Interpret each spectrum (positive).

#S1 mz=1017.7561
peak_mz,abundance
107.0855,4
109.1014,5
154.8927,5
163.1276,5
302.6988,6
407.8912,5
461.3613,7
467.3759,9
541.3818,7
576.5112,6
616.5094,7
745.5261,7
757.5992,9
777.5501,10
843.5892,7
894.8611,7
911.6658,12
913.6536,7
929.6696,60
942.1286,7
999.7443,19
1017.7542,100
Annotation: Precursor loses H2O to 999.7443. Low-mass fragments fit 109.1014 C8H13+, 107.0855 C8H11+. tR 439 s. Energy setting: 35.

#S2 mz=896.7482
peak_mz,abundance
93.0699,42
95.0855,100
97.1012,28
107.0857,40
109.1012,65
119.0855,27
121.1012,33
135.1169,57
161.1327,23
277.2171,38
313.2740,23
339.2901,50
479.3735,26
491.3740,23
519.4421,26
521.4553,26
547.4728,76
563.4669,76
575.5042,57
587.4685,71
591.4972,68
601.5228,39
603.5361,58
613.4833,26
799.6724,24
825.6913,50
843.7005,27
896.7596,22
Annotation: Low-mass fragments fit 161.1327 C12H17+, 119.0855 C9H11+, 109.1012 C8H13+, 107.0857 C8H11+, 97.1012 C7H13+, 95.0855 C7H11+, 93.0699 C7H9+. tR 434 s. Energy setting: 35.

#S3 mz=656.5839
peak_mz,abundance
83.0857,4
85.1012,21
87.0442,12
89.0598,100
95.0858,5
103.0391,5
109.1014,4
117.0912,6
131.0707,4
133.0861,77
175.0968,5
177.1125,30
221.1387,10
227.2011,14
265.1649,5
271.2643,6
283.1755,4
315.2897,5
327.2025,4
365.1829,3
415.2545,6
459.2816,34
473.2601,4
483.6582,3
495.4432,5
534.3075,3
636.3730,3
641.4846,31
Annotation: Ion formula probably C39H78NO6+. tR 433 s. Energy setting: 35.
Peaks:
- 85.1012 C6H13+
- 87.0442 C4H7O2+
- 95.0858 C7H11+
- 103.0391 C4H7O3+
- 117.0912 C6H13O2+
- 131.0707 C6H11O3+
- 175.0968 C8H15O4+
- 227.2011 C14H27O2+
- 265.1649 C12H25O6+
- 271.2643 C17H35O2+
- 315.2897 C19H39O3+
- 495.4432 C31H59O4+

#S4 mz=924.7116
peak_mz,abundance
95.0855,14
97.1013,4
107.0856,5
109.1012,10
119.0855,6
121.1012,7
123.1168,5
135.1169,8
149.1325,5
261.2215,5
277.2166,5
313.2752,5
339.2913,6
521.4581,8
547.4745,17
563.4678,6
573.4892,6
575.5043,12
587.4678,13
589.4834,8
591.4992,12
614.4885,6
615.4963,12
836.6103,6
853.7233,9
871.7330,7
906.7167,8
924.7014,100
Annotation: Low-mass fragments fit 149.1325 C11H17+, 123.1168 C9H15+, 119.0855 C9H11+, 109.1012 C8H13+, 107.0856 C8H11+, 97.1013 C7H13+, 95.0855 C7H11+. The spectrum may be mixed. tR 432 s. Energy setting: 35.

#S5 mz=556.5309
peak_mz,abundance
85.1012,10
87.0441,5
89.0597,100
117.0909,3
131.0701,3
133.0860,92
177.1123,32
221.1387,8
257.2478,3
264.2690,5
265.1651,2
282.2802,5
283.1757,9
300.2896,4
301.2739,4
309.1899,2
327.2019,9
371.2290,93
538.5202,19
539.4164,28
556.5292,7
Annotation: Ion formula probably C34H70NO4+. tR 433 s. Energy setting: 35.
Peaks:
- 85.1012 C6H13+
- 87.0441 C4H7O2+
- 264.2690 C18H34N+
- 282.2802 C18H36NO+
- 300.2896 C18H38NO2+
- 301.2739 C18H37O3+
- 538.5202 C34H68NO3+
- 556.5292 C34H70NO4+ (precursor)

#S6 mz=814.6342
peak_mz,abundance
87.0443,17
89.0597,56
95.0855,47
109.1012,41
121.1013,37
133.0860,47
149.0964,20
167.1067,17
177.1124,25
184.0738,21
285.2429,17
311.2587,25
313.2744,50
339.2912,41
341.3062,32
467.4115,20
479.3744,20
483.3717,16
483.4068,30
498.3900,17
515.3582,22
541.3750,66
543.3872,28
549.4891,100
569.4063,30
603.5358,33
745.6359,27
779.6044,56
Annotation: Ion formula probably C46H89NO8P+. The call may need more than this one scan. The spectrum may be mixed. tR 432 s. Energy setting: 35.
Peaks:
- 87.0443 C4H7O2+
- 95.0855 C7H11+
- 109.1012 C8H13+
- 149.0964 C10H13O+
- 167.1067 C10H15O2+
- 184.0738 C5H15NO4P+
- 285.2429 C17H33O3+
- 311.2587 C19H35O3+
- 313.2744 C19H37O3+
- 339.2912 C24H37N+•
- 341.3062 C21H41O3+
- 467.4115 C29H55O4+
- 479.3744 C29H51O5+
- 483.4068 C29H55O5+
- 549.4891 C35H65O4+
- 603.5358 C39H71O4+

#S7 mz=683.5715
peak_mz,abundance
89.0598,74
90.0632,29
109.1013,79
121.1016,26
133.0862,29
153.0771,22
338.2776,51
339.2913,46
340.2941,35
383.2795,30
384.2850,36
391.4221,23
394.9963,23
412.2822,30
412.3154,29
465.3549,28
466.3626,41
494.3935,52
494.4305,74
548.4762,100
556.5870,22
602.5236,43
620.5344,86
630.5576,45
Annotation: Low-mass fragments fit 153.0771 C6H9N4O+, 133.0862 C6H13O3+, 109.1013 C8H13+, 89.0598 C4H9O2+. Commonly read as 133.0862 (polyethylene glycol unit), 89.0598 (polyethylene glycol unit), though other structures fit. tR 436 s. Energy setting: 35.

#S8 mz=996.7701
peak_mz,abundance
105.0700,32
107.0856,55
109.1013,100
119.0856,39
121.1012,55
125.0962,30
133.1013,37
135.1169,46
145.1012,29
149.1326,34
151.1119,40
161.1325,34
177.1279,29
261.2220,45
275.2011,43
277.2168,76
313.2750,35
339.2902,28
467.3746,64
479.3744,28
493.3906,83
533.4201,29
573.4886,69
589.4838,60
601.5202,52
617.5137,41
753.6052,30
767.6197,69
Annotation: Low-mass fragments fit 161.1325 C12H17+, 151.1119 C10H15O+, 149.1326 C11H17+, 145.1012 C11H13+, 133.1013 C10H13+, 125.0962 C8H13O+, 119.0856 C9H11+, 109.1013 C8H13+, 107.0856 C8H11+, 105.0700 C8H9+. tR 433 s. Energy setting: 35.

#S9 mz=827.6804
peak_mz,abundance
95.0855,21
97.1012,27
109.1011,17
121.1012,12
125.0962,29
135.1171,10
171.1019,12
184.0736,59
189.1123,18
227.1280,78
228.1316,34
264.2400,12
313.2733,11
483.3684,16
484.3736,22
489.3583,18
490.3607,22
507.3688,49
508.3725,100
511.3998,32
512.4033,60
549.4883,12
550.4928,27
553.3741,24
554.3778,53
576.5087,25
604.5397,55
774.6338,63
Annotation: Low-mass fragments fit 171.1019 C9H15O3+, 125.0962 C8H13O+, 109.1011 C8H13+, 97.1012 C7H13+, 95.0855 C7H11+. tR 432 s. Energy setting: 35.

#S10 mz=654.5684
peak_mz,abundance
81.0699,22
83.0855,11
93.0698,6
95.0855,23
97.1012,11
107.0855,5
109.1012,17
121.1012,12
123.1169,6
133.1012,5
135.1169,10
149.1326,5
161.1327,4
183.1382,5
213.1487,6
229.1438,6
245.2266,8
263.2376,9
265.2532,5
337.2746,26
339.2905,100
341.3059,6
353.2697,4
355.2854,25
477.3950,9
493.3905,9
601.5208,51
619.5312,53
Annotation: Likely formula C39H72O6 ([M+NH4]+, ion C39H76NO6+). tR 439 s. Energy setting: 35.
Peaks:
- 81.0699 C6H9+
- 83.0855 C6H11+
- 93.0698 C7H9+
- 95.0855 C7H11+
- 97.1012 C7H13+
- 107.0855 C8H11+
- 109.1012 C8H13+
- 123.1169 C9H15+
- 133.1012 C10H13+
- 149.1326 C11H17+
- 161.1327 C12H17+
- 183.1382 C11H19O2+
- 213.1487 C12H21O3+
- 229.1438 C12H21O4+
- 245.2266 C18H29+
- 263.2376 C18H31O+
- 265.2532 C18H33O+
- 337.2746 C21H37O3+
- 339.2905 C21H39O3+
- 341.3059 C21H41O3+
- 353.2697 C21H37O4+
- 355.2854 C21H39O4+
- 601.5208 C39H69O4+
- 619.5312 C39H71O5+

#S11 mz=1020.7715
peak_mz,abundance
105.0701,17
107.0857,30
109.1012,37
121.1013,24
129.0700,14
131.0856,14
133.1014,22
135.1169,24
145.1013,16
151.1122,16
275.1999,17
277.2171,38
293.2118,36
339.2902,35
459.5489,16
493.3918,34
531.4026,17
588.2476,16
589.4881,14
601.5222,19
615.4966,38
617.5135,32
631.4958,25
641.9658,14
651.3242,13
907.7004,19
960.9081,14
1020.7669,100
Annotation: Low-mass fragments fit 151.1122 C10H15O+, 145.1013 C11H13+, 133.1014 C10H13+, 131.0856 C10H11+, 129.0700 C10H9+, 109.1012 C8H13+, 107.0857 C8H11+, 105.0701 C8H9+. The spectrum may be mixed. tR 435 s. Energy setting: 35.

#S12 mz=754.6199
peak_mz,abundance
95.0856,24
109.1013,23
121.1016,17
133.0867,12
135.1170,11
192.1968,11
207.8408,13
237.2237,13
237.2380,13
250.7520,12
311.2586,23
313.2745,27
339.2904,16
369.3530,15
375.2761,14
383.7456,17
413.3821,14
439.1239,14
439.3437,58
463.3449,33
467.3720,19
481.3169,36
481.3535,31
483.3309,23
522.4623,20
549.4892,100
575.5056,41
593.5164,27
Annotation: Ion formula probably C44H84NO8+. tR 439 s. Energy setting: 35.
Peaks:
- 95.0856 C7H11+
- 109.1013 C8H13+
- 311.2586 C19H35O3+
- 313.2745 C19H37O3+
- 339.2904 C21H39O3+
- 369.3530 C27H45+
- 375.2761 C23H37NO3+•
- 439.3437 C26H47O5+
- 467.3720 C28H51O5+
- 481.3535 C28H49O6+
- 483.3309 C27H47O7+
- 549.4892 C35H65O4+
- 575.5056 C37H67O4+
- 593.5164 C37H69O5+

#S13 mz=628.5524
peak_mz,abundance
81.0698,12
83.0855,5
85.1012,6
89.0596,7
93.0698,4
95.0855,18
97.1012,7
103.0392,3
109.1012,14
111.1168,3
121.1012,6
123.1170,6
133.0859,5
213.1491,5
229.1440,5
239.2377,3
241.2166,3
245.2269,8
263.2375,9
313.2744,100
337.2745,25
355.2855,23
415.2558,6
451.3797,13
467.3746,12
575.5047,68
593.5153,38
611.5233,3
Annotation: Likely formula C37H70O6 ([M+NH4]+, ion C37H74NO6+). tR 433 s. Energy setting: 35.
Peaks:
- 81.0698 C6H9+
- 83.0855 C6H11+
- 85.1012 C6H13+
- 93.0698 C7H9+
- 95.0855 C7H11+
- 97.1012 C7H13+
- 109.1012 C8H13+
- 123.1170 C9H15+
- 213.1491 C12H21O3+
- 229.1440 C12H21O4+
- 245.2269 C18H29+
- 263.2375 C18H31O+
- 313.2744 C19H37O3+
- 337.2745 C21H37O3+
- 355.2855 C21H39O4+
- 575.5047 C37H67O4+
- 593.5153 C37H69O5+

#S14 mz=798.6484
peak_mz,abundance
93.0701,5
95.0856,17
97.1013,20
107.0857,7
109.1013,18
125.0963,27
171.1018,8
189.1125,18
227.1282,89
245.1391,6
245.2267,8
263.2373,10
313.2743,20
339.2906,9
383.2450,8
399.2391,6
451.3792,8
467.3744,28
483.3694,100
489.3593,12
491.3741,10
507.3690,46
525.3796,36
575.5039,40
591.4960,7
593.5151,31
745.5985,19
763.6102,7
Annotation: Ion formula probably C46H88NO9+. tR 440 s. Energy setting: 35.
Peaks:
- 93.0701 C7H9+
- 95.0856 C7H11+
- 97.1013 C7H13+
- 107.0857 C8H11+
- 109.1013 C8H13+
- 125.0963 C8H13O+
- 171.1018 C9H15O3+
- 189.1125 C9H17O4+
- 227.1282 C12H19O4+
- 245.1391 C12H21O5+
- 245.2267 C18H29+
- 263.2373 C18H31O+
- 313.2743 C19H37O3+
- 339.2906 C21H39O3+
- 399.2391 C21H35O7+
- 451.3792 C28H51O4+
- 467.3744 C28H51O5+
- 483.3694 C28H51O6+
- 525.3796 C30H53O7+
- 575.5039 C37H67O4+
- 593.5151 C37H69O5+
- 745.5985 C46H81O7+
- 763.6102 C46H83O8+

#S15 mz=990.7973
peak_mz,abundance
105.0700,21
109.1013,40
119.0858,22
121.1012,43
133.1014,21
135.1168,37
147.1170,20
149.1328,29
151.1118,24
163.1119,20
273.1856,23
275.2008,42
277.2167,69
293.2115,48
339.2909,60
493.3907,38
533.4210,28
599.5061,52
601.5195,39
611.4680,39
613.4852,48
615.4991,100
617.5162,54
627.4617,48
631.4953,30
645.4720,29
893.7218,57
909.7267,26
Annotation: Low-mass fragments fit 163.1119 C11H15O+, 151.1118 C10H15O+, 149.1328 C11H17+, 147.1170 C11H15+, 133.1014 C10H13+, 119.0858 C9H11+, 109.1013 C8H13+, 105.0700 C8H9+. tR 433 s. Energy setting: 35.

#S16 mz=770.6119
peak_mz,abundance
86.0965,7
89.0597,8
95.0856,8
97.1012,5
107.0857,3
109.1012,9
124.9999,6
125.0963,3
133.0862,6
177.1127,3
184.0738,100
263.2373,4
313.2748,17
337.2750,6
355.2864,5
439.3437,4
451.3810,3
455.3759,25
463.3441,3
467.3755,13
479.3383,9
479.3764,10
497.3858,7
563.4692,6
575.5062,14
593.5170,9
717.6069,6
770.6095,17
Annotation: Low-mass fragments fit 133.0862 C6H13O3+, 109.1012 C8H13+, 95.0856 C7H11+, 89.0597 C4H9O2+, 86.0965 C5H12N+. The spectrum may be mixed. tR 439 s. Energy setting: 35.

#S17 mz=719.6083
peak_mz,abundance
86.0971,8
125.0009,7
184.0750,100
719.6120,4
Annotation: Likely formula C40H83N2O6P ([M+H]+, ion C40H84N2O6P+). Class: Sphingolipids. tR 438 s. Energy setting: 35.
Peaks:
- 86.0971 C5H12N+
- 125.0009 C2H6O4P+
- 184.0750 C12H10NO+
- 719.6120 C40H84N2O6P+ (precursor)

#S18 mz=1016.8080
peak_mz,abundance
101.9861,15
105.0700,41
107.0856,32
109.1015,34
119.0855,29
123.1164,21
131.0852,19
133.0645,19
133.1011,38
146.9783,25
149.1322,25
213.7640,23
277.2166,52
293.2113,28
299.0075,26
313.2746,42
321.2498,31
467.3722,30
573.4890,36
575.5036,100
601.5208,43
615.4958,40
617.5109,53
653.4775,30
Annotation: Low-mass fragments fit 149.1322 C11H17+, 133.1011 C10H13+, 131.0852 C10H11+, 123.1164 C9H15+, 119.0855 C9H11+, 109.1015 C8H13+, 107.0856 C8H11+, 105.0700 C8H9+. tR 434 s. Energy setting: 35.

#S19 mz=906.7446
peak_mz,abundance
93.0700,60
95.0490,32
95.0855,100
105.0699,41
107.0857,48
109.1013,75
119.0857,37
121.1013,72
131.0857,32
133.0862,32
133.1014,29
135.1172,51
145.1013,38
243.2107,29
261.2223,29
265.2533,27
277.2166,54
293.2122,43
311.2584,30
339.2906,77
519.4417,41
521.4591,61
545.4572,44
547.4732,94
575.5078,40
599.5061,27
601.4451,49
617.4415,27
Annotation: Low-mass fragments fit 145.1013 C11H13+, 133.1014 C10H13+, 133.0862 C6H13O3+, 131.0857 C10H11+, 119.0857 C9H11+, 109.1013 C8H13+, 107.0857 C8H11+, 105.0699 C8H9+, 95.0855 C7H11+, 95.0490 C6H7O+, 93.0700 C7H9+. Commonly read as 133.0862 (polyethylene glycol unit), though other structures fit. tR 433 s. Energy setting: 35.

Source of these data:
Species: Homo sapiens
Acquired on: Obitrap ID-X Tribrid
Study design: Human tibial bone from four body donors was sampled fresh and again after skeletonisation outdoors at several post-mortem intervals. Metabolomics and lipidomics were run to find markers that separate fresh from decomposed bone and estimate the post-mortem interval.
Time: 2-10 days (fresh, pre-placement)
Method: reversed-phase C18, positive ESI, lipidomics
Clinical group: deceased body donor
Decomposition stage: Fresh
Material: tibial bone
Dataset: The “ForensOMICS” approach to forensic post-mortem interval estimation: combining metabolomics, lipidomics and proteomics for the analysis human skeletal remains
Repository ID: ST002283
